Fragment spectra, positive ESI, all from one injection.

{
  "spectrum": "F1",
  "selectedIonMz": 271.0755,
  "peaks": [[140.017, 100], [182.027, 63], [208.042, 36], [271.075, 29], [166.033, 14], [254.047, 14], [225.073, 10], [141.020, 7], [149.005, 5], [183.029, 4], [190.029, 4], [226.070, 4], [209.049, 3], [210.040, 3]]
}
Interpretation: [M+H]+ of C11H14N2O4S, probably 3-(Cystein-S-yl)paracetamol, CC(=O)Nc1ccc(O)c(SCC(N)C(=O)O)c1. Likely class: Carboxylic acids and derivatives. It comes off at 32 s.
Possible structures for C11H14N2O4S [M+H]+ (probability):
- 3-(Cystein-S-yl)paracetamol, CC(=O)Nc1ccc(O)c(SCC(N)C(=O)O)c1 (0.76)
- not listed (0.24)
Peak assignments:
- 271.075 precursor
- 254.047 C11H12NO4S+
- 208.042 C10H10NO2S+
- 182.027 C8H8NO2S+ (*Sc1cc(NC(C)=O)ccc1O)
- 166.033 C8H8NOS+
- 149.005 C8H5OS+
- 140.017 C6H6NOS+

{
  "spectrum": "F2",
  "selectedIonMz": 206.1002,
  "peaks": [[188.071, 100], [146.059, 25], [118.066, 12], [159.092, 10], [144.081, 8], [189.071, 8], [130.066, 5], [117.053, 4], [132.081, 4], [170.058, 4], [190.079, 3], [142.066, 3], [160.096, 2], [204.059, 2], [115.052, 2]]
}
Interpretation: Low-mass fragments fit 144.081 C10H10N+, 130.066 C9H8N+, 118.066 C8H8N+. It comes off at 56 s.

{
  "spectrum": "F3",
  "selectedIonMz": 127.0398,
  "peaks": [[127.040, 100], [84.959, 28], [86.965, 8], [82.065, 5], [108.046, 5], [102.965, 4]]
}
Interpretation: Best ion formula, uncertain: C6H7O3+. A better scan would help confirm this. It comes off at 42 s.

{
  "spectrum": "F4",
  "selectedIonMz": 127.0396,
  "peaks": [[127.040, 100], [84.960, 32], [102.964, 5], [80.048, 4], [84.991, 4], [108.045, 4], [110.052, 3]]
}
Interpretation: Best ion formula, uncertain: C6H7O3+. A better scan would help confirm this. It comes off at 41 s.

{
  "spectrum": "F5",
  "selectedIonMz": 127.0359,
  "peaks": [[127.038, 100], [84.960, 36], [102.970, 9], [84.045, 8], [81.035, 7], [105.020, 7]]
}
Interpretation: Not annotated. It comes off at 52 s.

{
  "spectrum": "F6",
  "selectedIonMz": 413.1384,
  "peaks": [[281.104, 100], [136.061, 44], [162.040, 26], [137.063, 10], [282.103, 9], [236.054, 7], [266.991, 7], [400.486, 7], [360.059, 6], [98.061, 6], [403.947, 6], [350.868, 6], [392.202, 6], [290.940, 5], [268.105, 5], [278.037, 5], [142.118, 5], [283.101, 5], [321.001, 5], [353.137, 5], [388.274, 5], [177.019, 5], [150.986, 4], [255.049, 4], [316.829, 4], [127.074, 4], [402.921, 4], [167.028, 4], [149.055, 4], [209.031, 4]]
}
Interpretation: [M+H]+ of C15H20N6O8; best candidate, uncertain: N6-Threonylcarbamoyladenosine, CC(O)C(NC(=O)Nc1ncnc2c1ncn2C1OC(CO)C(O)C1O)C(=O)O. Likely class: Purine nucleosides. A better scan would help confirm this. It comes off at 109 s.
Possible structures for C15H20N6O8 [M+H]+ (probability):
- N6-Threonylcarbamoyladenosine, CC(O)C(NC(=O)Nc1ncnc2c1ncn2C1OC(CO)C(O)C1O)C(=O)O (0.64)
- CC(O)C(NC(=O)N(c1ncnc2nc[nH]c12)C1OC(CO)C(O)C1O)C(=O)O (0.04)
- not listed (0.32)
Peak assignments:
- 282.103 C7H16N5O7+
- 278.037 C6H8N5O8+
- 268.105 C10H14N5O4+
- 177.019 C9H5O4+
- 127.074 C7H11O2+
- 98.061 C5H8NO+

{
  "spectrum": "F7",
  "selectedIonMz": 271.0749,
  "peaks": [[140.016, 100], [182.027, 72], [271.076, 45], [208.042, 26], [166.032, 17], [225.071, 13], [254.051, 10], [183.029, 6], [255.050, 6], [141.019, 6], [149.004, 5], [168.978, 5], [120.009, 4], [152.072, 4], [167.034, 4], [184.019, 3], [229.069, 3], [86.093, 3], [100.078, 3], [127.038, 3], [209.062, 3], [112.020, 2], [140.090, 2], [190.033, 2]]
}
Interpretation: [M+H]+ of C11H14N2O4S, probably 3-(Cystein-S-yl)paracetamol, CC(=O)Nc1ccc(O)c(SCC(N)C(=O)O)c1. Likely class: Carboxylic acids and derivatives. It comes off at 35 s.
Possible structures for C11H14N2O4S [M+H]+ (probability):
- 3-(Cystein-S-yl)paracetamol, CC(=O)Nc1ccc(O)c(SCC(N)C(=O)O)c1 (0.72)
- CC(=O)Nc1ccc(O)cc1SCC(N)C(=O)O (0.04)
- not listed (0.24)
Peak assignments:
- 271.076 precursor
- 225.071 C10H13N2O2S+
- 208.042 C10H10NO2S+
- 182.027 C8H8NO2S+ (*Sc1cc(NC(C)=O)ccc1O)
- 166.032 C8H8NOS+
- 140.016 C6H6NOS+

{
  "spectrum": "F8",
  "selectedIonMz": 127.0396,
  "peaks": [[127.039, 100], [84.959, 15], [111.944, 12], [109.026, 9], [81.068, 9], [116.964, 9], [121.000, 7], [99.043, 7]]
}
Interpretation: Best ion formula, uncertain: C6H7O3+. A better scan would help confirm this. It comes off at 66 s.

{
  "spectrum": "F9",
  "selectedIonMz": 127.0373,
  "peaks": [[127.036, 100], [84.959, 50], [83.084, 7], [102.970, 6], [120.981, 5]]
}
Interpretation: Reads as inorganic or metal-containing ion. A better scan would help confirm this. It comes off at 71 s.

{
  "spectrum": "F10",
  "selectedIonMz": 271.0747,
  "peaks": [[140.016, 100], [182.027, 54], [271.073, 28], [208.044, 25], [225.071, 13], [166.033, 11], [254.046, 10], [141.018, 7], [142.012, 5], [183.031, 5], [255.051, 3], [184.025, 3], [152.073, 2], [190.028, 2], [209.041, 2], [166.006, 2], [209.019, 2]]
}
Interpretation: [M+H]+ of C11H14N2O4S, probably 3-(Cystein-S-yl)paracetamol, CC(=O)Nc1ccc(O)c(SCC(N)C(=O)O)c1. Likely class: Carboxylic acids and derivatives. It comes off at 34 s.
Possible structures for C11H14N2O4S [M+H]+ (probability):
- 3-(Cystein-S-yl)paracetamol, CC(=O)Nc1ccc(O)c(SCC(N)C(=O)O)c1 (0.76)
- not listed (0.24)
Peak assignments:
- 271.073 precursor
- 225.071 C10H13N2O2S+
- 208.044 C10H10NO2S+
- 182.027 C8H8NO2S+ (*Sc1cc(NC(C)=O)ccc1O)
- 166.033 C8H8NOS+
- 140.016 C6H6NOS+

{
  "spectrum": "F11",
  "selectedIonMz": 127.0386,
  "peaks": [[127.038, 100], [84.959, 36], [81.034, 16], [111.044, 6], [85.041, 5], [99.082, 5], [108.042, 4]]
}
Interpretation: Composition C6H7O3+; not identified further. It comes off at 61 s.

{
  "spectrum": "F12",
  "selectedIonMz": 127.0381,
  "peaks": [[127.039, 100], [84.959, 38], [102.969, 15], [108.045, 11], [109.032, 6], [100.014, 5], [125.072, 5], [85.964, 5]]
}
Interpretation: Reads as inorganic or metal-containing ion. It comes off at 47 s.

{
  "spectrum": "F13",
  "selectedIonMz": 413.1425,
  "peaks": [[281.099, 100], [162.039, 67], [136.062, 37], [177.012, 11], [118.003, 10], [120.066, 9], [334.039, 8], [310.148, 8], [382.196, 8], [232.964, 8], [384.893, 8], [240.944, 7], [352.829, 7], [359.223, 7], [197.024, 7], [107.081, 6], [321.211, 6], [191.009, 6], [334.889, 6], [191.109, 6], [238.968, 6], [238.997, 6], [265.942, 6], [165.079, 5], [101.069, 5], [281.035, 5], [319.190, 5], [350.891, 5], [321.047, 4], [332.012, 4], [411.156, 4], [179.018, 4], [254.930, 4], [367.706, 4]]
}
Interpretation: [M+H]+ of C15H20N6O8; best candidate, uncertain: N6-Threonylcarbamoyladenosine, CC(O)C(NC(=O)Nc1ncnc2c1ncn2C1OC(CO)C(O)C1O)C(=O)O. Likely class: Purine nucleosides. It comes off at 109 s.
Possible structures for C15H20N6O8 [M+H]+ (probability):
- N6-Threonylcarbamoyladenosine, CC(O)C(NC(=O)Nc1ncnc2c1ncn2C1OC(CO)C(O)C1O)C(=O)O (0.51)
- CC(O)C(NC(=O)Nc1ncnc2c1ncn2C1(CO)OCC(O)C1O)C(=O)O (0.05)
- CC(O)C(NC(=O)Nc1ncnc2c1ncn2C1(O)COC(CO)C1O)C(=O)O (0.04)
- CC(O)C(NC(=O)Nc1nc2cncnc2n1C1OC(CO)C(O)C1O)C(=O)O (0.03)
- not listed (0.37)
Peak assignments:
- 321.047 C12H9N4O7+
- 179.018 C5H7O7+
- 162.039 C5H8NO5+
- 136.062 C5H6N5+
- 120.066 C4H10NO3+
- 107.081 C3H11N2O2+

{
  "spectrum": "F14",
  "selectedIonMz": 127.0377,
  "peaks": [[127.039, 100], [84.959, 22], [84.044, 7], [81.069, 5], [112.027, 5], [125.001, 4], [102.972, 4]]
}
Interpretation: Reads as inorganic or metal-containing ion. A better scan would help confirm this. It comes off at 46 s.

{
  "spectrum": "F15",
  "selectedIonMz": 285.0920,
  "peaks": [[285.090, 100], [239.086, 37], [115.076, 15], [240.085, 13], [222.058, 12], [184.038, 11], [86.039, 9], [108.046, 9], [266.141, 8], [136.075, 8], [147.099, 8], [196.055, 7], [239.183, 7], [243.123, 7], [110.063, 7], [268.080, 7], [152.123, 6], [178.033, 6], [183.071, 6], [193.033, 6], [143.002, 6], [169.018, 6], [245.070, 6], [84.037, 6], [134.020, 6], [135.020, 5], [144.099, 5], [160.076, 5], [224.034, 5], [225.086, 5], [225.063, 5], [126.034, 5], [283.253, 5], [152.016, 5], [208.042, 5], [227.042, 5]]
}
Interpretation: Best ion formula, uncertain: C12H17N2O4S+. A better scan would help confirm this. It comes off at 39 s.
Possible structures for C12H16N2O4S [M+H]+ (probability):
- CC(=O)Nc1ccc(O)c(SCCC(N)C(=O)O)c1 (in silico) (0.12)
- not listed (0.88)
Peak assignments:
- 285.090 precursor
- 239.086 C11H15N2O2S+
- 225.086 C10H13N2O4+
- 222.058 C11H12NO2S+
- 208.042 C10H10NO2S+
- 193.033 C10H9O2S+
- 184.038 C11H6NO2+
- 178.033 C9H8NOS+
- 160.076 C10H10NO+
- 152.016 C7H6NOS+
- 136.075 C8H10NO+
- 115.076 C6H11O2+
- 108.046 C6H6NO+

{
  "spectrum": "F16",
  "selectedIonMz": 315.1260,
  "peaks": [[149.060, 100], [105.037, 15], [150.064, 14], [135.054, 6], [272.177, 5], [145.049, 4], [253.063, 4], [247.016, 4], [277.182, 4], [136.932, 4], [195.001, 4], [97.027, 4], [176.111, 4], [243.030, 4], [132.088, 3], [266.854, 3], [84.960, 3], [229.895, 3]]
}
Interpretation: [M+H]+ of C18H18O5, probably Diethylene glycol dibenzoate, O=C(OCCOCCOC(=O)c1ccccc1)c1ccccc1. It comes off at 36 s.
Possible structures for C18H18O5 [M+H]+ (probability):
- Diethylene glycol dibenzoate, O=C(OCCOCCOC(=O)c1ccccc1)c1ccccc1 (0.86)
- not listed (0.14)
Peak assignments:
- 149.060 C9H9O2+ (*CCOC(=O)c1ccccc1)
- 145.049 C6H9O4+

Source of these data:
Sample origin: Homo sapiens
Mass spectrometer: impact
Extract: ethanol-water (9:1)
Method: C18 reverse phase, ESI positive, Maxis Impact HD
Clinical group: healthy
Time: day 2
Material: feces
Data set: Malawi Legume Study
